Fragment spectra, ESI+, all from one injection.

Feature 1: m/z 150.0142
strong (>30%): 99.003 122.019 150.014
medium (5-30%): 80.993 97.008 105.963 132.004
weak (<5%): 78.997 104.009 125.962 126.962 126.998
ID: Mass differences fit H2O to 132.004, CO to 122.019. RT 1.0 min.

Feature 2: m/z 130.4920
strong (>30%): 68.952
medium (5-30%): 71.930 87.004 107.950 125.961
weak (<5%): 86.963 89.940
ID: Likely inorganic or metal-containing ion. Estimated probability 0.80. RT 1.1 min.

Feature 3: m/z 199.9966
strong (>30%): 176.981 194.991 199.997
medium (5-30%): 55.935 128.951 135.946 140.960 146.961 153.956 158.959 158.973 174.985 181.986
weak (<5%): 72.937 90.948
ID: Likely inorganic or metal-containing ion. Estimated probability 0.80. RT 1.1 min.

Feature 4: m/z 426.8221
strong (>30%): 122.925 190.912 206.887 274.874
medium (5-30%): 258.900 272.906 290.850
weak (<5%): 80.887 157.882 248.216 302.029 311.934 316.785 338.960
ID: Likely inorganic or metal-containing ion. Estimated probability 0.80. RT 1.2 min.

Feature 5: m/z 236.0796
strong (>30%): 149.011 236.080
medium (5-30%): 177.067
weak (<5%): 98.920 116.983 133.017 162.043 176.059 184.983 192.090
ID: [M+K]+ of C9H15N3O2; best candidate, uncertain: Hercynine, C[N+](C)(C)C(Cc1cnc[nH]1)C(=O)[O-]. Another ion of the same compound would help confirm this. Estimated probability 0.64. RT 1.2 min.
Peak assignments: 149.011: C5H6KN2O+ loss of C4H9NO | 162.043: C6H9KN3+ loss of C3H6O2 | 176.059: C7H11KN3+ loss of C2H4O2 | 192.090: C8H15KN3+ loss of CO2 | 236.080: precursor

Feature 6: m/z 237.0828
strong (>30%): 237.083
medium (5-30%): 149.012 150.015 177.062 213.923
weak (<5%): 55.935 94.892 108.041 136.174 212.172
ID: Mass differences fit C2H4O2 to 177.062, C5H7NO3 to 108.041. RT 1.2 min.

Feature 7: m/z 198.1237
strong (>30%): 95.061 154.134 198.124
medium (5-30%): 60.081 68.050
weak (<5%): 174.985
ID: Likely Hercynine, C[N+](C)(C)C(Cc1cnc[nH]1)C(=O)[O-] (C9H15N3O2, [M+H]+). Class: Carboxylic acids and derivatives. Estimated probability 0.71. RT 1.2 min.
Candidates for C9H15N3O2 [M+H]+, with the chance of each: Hercynine, C[N+](C)(C)C(Cc1cnc[nH]1)C(=O)[O-] (71%) | something else (29%)
Peak assignments: 60.081: C3H10N+ protonated trimethylamine | 68.050: C4H6N+ | 95.061: C5H7N2+ | 154.134: C8H16N3+ loss of CO2 | 198.124: precursor

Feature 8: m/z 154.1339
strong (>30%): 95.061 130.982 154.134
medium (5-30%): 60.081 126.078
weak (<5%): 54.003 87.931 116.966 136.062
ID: C8H16N3+; most likely C8H15N3 as [M+H]+. No structure assigned. A better scan would help confirm this. Estimated probability 0.71. RT 1.2 min.
Candidates, with the chance of each: N-[2-(1H-imidazol-5-yl)ethyl]propan-2-amine, CC(C)NCCc1cnc[nH]1 as [M+H]+ (12%) | 2-(1H-imidazol-5-yl)ethyl-trimethylazanium, C[N+](C)(C)CCc1cnc[nH]1 as [M]+ (5%) | something else (83%)
Peak assignments: 60.081: C3H10N+ loss of C5H6N2 | 95.061: C5H7N2+ loss of C3H9N | 154.134: precursor

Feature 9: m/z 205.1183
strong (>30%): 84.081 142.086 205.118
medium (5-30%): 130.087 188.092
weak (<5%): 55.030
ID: Likely CML - carboxymethyl lysine, NC(CCCCNCC(=O)O)C(=O)O (C8H16N2O4, [M+H]+). Estimated probability 0.74. RT 1.3 min.
Candidates for C8H16N2O4 [M+H]+, with the chance of each: CML - carboxymethyl lysine, NC(CCCCNCC(=O)O)C(=O)O (74%) | N-(1-Carboxymethyl)-lysine, NCCCCC(NCC(=O)O)C(=O)O (5%) | something else (21%)
Peak assignments: 55.030: C2H3N2+ | 84.081: C5H10N+ | 130.087: C6H12NO2+ loss of C2H5NO2 | 142.086: C7H12NO2+ loss of CH5NO2 | 188.092: C8H14NO4+ loss of NH3 | 205.118: precursor

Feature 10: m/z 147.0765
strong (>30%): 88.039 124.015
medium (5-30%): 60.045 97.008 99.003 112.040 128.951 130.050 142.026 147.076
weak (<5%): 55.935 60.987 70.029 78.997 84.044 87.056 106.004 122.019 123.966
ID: C5H11N2O3+; most likely C5H10N2O3 as [M+H]+. No structure assigned. Much of the strong signal is not assigned to this ion. RT 1.3 min.

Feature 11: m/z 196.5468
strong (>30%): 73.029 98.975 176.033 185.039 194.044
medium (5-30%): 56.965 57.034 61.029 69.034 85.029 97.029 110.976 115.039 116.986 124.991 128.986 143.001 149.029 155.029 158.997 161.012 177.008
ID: No confident match or formula. RT 1.3 min.

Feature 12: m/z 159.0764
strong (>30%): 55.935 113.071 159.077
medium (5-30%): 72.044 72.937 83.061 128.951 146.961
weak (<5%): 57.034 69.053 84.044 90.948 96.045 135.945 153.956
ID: [M+H]+ of C6H10N2O3; best candidate, uncertain: 5-hydroxyectoine, CC1=NC(C(=O)O)C(O)CN1. RT 1.3 min.

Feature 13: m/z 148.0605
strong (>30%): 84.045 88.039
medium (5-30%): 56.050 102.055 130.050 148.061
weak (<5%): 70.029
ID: [M+H]+ of C5H9NO4; best candidate, uncertain: glutamic acid, NC(CCC(=O)O)C(=O)O. Estimated probability 0.51. RT 1.3 min.
Candidates for C5H9NO4 [M+H]+, with the chance of each: glutamic acid, NC(CCC(=O)O)C(=O)O (51%) | CC(N)(CC(=O)O)C(=O)O (8%) | 3-Aminopentanedioic acid, NC(CC(=O)O)CC(=O)O (7%) | N-methyl-d-aspartic acid, CNC(CC(=O)O)C(=O)O (3%) | something else (31%)
Peak assignments: 56.050: C3H6N+ loss of C2H4O4 | 84.045: C4H6NO+ loss of CH2O2 + H2O | 88.039: C3H6NO2+ loss of C2H4O2 | 102.055: C4H8NO2+ loss of CH2O2 | 130.050: C5H8NO3+ loss of H2O | 148.061: precursor

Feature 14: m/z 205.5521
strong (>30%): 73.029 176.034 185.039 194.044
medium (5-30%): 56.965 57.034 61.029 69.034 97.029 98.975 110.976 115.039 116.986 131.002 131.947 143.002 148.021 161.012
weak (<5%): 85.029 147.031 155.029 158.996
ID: Unassigned. RT 1.4 min.

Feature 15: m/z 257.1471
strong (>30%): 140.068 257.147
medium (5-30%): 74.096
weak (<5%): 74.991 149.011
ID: Best ion formula, uncertain: C10H22N2NaO4+. Estimated probability 0.76. RT 1.4 min.
Peak assignments: 74.096: C4H12N+ | 140.068: C5H11NNaO2+ | 257.147: precursor

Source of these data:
Organism: Camellia sinensis
MS platform: Thermo Q-Exactive Focus
Study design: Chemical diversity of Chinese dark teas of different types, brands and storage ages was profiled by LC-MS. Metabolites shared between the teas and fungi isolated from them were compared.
Treatment: Pu-erh tea
Material: dark tea leaves
Factory: Yunnan Xiaguan Tea Factory Tuocha (Group) Co. Ltd
Time: 1 years storage
Title: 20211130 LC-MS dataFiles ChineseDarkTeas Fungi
Keywords: Chinese dark teas, fungi
Accession: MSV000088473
